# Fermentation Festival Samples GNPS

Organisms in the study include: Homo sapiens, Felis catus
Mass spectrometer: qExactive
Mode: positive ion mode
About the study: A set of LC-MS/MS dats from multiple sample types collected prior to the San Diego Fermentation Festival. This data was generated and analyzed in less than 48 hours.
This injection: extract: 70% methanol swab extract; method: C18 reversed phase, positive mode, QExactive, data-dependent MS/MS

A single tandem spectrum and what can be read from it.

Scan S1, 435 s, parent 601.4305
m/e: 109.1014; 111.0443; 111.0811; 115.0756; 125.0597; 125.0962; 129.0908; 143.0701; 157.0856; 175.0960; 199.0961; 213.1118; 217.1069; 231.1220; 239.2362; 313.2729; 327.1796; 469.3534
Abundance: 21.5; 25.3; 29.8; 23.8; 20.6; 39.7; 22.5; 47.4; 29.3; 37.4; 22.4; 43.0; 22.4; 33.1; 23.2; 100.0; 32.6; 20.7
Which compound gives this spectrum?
Fragments with one fitting formula: 157.0856 C8H13O3+, 143.0701 C7H11O3+, 129.0908 C7H13O2+, 125.0962 C8H13O+, 125.0597 C7H9O2+, 115.0756 C6H11O2+, 111.0443 C6H7O2+, 109.1014 C8H13+.
